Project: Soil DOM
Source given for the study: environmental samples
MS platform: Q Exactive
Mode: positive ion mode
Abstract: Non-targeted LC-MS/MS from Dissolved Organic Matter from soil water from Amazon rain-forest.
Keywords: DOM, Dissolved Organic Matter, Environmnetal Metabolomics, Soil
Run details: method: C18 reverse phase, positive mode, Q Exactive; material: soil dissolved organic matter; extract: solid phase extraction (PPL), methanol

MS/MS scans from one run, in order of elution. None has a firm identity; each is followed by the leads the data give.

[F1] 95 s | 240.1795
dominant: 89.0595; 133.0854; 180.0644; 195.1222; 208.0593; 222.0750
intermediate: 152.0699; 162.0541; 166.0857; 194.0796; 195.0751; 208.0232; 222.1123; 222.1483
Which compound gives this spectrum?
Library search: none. No formula scored well.

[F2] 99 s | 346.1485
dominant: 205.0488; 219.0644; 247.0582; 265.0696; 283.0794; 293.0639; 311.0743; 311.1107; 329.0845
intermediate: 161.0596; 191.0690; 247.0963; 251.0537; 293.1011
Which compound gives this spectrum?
Likely metal adduct ion. Estimated probability 0.69.

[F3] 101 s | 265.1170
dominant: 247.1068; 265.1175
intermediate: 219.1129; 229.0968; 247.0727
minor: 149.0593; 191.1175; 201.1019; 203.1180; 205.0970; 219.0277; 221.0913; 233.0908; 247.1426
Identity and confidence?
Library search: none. No formula scored well.

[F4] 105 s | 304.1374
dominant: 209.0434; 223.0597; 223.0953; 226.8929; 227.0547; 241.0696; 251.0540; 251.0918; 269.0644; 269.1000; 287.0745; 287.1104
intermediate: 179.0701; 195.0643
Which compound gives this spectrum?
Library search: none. No formula scored well.

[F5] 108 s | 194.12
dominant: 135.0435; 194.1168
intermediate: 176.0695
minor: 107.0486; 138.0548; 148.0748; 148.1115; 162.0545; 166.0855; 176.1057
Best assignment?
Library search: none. No formula scored well.

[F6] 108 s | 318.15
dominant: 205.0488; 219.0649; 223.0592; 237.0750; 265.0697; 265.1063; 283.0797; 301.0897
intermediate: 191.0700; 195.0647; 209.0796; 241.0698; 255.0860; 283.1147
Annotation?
Reads as calcium adduct ion (CaC18H25NNa+). Estimated probability 0.52.

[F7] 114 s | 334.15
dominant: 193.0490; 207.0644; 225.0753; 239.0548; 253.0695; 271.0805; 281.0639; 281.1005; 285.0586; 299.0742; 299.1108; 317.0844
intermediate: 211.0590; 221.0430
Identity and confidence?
Likely metal adduct ion. Estimated probability 0.65.

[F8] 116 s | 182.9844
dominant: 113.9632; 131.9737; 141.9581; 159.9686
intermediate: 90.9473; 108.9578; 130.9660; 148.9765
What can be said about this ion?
Reads as iron adduct ion (FeC5H7N2O2+). Estimated probability 0.91.

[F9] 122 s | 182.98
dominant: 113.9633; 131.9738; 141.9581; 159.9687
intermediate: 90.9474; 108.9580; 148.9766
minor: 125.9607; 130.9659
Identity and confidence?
Likely inorganic or metal-containing ion. Estimated probability 0.80.

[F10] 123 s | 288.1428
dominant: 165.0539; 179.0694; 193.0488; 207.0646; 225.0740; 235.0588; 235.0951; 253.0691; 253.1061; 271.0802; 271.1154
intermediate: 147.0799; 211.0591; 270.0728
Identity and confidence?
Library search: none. No formula scored well.

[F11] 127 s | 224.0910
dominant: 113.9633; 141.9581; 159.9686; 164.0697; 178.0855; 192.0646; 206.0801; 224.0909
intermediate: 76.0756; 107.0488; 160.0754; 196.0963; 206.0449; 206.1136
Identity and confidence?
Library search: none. No formula scored well. Low-mass fragments fit 107.0488 C7H7O+, 76.0756 C3H10NO+.

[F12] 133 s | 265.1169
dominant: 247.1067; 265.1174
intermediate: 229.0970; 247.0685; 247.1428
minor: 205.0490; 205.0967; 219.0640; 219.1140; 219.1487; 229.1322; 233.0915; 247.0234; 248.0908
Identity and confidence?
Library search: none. No formula scored well.

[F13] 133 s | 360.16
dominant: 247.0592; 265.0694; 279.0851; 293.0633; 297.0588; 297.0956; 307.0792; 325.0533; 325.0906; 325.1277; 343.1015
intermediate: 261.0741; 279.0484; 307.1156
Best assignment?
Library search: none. No formula scored well.

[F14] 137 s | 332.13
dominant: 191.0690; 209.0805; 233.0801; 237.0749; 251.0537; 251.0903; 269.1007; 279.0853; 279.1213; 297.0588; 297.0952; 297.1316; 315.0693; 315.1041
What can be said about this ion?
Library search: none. No formula scored well.

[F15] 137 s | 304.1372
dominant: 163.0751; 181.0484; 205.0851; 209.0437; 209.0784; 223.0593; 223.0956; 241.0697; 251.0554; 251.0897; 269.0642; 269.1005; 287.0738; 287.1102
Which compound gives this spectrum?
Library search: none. No formula scored well.

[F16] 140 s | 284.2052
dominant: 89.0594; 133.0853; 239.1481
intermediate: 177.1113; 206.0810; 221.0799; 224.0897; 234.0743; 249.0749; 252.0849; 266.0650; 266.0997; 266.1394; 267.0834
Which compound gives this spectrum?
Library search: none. No formula scored well.

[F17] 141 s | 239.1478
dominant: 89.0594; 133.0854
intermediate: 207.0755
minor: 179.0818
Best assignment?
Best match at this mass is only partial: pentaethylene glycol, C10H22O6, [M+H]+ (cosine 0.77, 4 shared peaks). No formula scored well. Low-mass fragments fit 133.0854 C6H13O3+, 89.0594 C4H9O2+.

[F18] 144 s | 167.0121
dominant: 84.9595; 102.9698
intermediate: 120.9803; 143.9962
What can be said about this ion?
Likely inorganic or metal-containing ion. Estimated probability 0.80.

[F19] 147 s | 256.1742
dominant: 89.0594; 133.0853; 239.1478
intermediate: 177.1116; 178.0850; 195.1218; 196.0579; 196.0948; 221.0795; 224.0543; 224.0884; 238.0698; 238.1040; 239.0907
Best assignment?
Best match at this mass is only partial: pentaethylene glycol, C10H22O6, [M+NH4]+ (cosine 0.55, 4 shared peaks). No formula scored well.

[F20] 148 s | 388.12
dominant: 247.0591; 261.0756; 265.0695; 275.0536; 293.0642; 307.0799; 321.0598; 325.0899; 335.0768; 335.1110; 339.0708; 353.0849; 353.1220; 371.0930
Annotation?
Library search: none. No formula scored well.

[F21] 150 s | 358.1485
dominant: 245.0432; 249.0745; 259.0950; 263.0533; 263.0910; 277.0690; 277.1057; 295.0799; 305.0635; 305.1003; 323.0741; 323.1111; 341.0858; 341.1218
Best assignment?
Likely metal adduct ion. Estimated probability 0.62.

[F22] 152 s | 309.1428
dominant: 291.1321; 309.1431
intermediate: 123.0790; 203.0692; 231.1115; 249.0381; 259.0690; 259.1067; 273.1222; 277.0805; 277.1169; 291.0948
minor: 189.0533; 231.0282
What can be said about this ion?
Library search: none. No formula scored well.

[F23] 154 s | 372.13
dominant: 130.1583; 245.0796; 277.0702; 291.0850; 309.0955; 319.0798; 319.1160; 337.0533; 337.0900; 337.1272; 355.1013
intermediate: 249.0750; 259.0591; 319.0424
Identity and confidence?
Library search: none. No formula scored well. Low-mass fragments fit 130.1583 C8H20N+.

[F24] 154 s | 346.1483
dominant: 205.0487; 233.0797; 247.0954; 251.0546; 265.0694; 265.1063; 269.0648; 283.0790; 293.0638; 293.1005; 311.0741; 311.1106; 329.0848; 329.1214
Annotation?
Likely metal adduct ion. Estimated probability 0.69.

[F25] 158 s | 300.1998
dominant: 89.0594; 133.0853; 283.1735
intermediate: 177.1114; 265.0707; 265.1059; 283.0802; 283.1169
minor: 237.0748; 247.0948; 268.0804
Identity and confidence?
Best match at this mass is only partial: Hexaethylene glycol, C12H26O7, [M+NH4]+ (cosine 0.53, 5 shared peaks). No formula scored well. Low-mass fragments fit 89.0594 C4H9O2+.

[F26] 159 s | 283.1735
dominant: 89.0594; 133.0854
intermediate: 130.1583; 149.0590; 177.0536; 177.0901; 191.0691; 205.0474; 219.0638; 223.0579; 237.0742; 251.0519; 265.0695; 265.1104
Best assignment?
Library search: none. No formula scored well. Low-mass fragments fit 133.0854 C6H13O3+, 130.1583 C8H20N+, 89.0594 C4H9O2+.

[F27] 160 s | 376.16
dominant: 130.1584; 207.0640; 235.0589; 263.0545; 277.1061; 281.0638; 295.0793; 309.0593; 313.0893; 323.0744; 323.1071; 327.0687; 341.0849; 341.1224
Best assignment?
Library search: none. No formula scored well. Low-mass fragments fit 130.1584 C8H20N+.

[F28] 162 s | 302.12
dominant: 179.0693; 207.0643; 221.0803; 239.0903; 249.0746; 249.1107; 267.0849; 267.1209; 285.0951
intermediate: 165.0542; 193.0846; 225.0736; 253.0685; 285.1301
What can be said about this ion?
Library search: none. No formula scored well.

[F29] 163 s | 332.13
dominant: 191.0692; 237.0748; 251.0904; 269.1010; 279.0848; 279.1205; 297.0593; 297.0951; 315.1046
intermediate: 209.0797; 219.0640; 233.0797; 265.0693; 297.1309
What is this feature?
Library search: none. No formula scored well.
